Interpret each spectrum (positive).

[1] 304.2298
69.070   6 <C5H9+>
69.089   5
75.026   26 <C3H7S+>
79.983   5
93.036   6 <C3H9OS+>
109.043   4
111.117   5 <C8H15+ (C8H19NO2S lost)>
116.927   4
192.240   5
264.974   5
286.219   100 <C16H32NOS+ (H2O lost)>
304.230   43 <precursor>
Assignment: Tentative composition C16H34NO2S+. This scan alone may not settle the call. tR 14.1 min.
Chance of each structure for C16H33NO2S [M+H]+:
- 4-[[methyl(9-sulfanylnonyl)amino]methyl]oxan-4-ol, CN(CCCCCCCCCS)CC1(O)CCOCC1 (17%)
- none of these (83%)

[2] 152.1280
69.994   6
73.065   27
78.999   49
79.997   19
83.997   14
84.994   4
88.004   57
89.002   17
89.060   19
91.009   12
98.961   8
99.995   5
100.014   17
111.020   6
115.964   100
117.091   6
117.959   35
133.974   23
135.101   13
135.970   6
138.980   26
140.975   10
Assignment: Composition C6H18NO3+; not identified further. Much of the strong signal is not assigned to this ion. tR 14.2 min.

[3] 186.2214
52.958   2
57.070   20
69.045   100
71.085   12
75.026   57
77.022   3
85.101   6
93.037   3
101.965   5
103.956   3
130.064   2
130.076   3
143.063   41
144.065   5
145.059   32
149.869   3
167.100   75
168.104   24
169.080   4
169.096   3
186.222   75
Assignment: Tentative composition C12H28N+. This scan alone may not settle the call. Much of the strong signal is not assigned to this ion. tR 14.1 min.

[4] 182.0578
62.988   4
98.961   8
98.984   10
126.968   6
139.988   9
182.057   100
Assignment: Tentative composition C5H13NO4P+. tR 14.1 min.

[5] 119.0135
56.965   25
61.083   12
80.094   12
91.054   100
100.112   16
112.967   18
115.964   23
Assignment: No formula scored well. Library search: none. tR 14.3 min.

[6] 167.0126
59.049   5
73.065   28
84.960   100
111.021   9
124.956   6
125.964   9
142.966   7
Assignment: Reads as inorganic or metal-containing ion. tR 14.2 min.

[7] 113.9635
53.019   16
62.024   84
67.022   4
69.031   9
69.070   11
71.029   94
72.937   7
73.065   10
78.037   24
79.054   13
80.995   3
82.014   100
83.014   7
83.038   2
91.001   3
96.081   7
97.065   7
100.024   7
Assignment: No formula scored well. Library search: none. tR 14.3 min.

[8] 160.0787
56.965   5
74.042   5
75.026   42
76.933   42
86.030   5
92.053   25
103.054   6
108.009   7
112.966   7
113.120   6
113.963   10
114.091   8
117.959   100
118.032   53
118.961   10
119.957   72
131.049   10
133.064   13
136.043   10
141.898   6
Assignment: Tentative composition C7H14NOS+. Much of the strong signal is not assigned to this ion. tR 14.3 min.

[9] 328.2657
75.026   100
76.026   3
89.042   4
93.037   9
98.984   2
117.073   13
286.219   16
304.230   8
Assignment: Neutral losses: C3H6 to 286.219. Formula candidates: C19H38NOS+ (score 0.11, explains 77%). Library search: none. tR 13.9 min.

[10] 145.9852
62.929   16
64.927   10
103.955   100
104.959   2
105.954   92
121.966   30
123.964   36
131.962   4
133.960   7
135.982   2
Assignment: Reads as inorganic or metal-containing ion. tR 13.8 min.

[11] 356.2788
75.026   7
80.053   5
92.101   4
118.078   23 <C9H10+•>
161.096   100 <C11H13O+ (C9H25NO3 lost)>
175.112   6 <C12H15O+ (C8H23NO3 lost)>
176.119   34 <C12H16O+•>
177.091   40 <C11H13O2+ (C9H25NO2 lost)>
249.184   91
250.187   10
Assignment: Tentatively 1,4-bis(2-tert-butylperoxypropan-2-yl)benzene, CC(C)(C)OOC(C)(C)c1ccc(C(C)(C)OOC(C)(C)C)cc1 (C20H34O4, [M+NH4]+). tR 14.0 min.
Chance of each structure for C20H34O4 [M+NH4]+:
- 1,4-bis(2-tert-butylperoxypropan-2-yl)benzene, CC(C)(C)OOC(C)(C)c1ccc(C(C)(C)OOC(C)(C)C)cc1 (57%)
- none of these (43%)

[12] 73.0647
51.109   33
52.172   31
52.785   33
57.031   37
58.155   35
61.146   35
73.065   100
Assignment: Tentative composition C4H9O+. Possibly formed in the source. Much of the strong signal is not assigned to this ion. tR 14.2 min.

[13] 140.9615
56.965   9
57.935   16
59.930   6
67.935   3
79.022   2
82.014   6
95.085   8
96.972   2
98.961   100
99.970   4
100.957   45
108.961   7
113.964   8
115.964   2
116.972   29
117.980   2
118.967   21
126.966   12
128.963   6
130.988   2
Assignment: Reads as inorganic or metal-containing ion. tR 14.3 min.

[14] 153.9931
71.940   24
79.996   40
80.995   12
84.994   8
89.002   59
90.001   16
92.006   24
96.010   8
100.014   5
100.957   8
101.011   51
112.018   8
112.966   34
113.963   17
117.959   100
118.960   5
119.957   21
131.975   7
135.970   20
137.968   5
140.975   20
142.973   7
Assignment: Reads as inorganic or metal-containing ion. This scan alone may not settle the call. tR 14.2 min.

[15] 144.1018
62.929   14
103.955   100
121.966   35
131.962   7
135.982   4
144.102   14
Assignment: Tentative composition C7H14NO2+. Much of the strong signal is not assigned to this ion. tR 14.0 min.

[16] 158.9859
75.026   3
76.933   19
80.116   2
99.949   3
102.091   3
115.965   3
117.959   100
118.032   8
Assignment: Reads as inorganic or metal-containing ion. tR 14.3 min.

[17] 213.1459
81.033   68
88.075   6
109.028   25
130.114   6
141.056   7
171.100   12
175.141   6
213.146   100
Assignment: Composition C10H22NaO3+; not identified further. This ion alone may not settle the call. tR 14.0 min.

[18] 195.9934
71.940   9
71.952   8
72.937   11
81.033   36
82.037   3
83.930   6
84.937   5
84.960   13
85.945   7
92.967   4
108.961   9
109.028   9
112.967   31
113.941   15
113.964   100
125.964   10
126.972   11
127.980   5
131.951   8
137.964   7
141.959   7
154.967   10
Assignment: Reads as inorganic or metal-containing ion. tR 14.3 min.

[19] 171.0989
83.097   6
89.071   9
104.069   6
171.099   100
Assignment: Composition C7H16NaO3+; not identified further. This ion alone may not settle the call. tR 14.0 min.

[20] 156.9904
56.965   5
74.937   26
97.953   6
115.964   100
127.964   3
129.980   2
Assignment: Reads as inorganic or metal-containing ion. tR 14.3 min.

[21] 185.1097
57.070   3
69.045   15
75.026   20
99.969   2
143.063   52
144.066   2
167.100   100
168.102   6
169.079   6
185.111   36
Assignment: Neutral losses: H2O to 167.100, C3H6 to 143.063. Fragments with one fitting formula: 69.045 C3H5N2+. No formula scored well. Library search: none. tR 14.1 min.

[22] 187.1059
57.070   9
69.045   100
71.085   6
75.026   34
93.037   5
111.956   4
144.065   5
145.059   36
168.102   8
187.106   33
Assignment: Neutral losses: C3H6 to 145.059. Fragments with one fitting formula: 71.085 C5H11+, 69.045 C3H5N2+, 57.070 C4H9+. No formula scored well. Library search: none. tR 14.1 min.

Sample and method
Organisms in the study include: Aspergillaceae sp., Meruliaceae sp.
Mass spectrometer: Q Exactive Plus
Extract: 50/50 methanol/water
Material: unwetted wood shavings
Project: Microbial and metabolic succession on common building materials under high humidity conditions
Keywords: metabolomics, built environment, wood
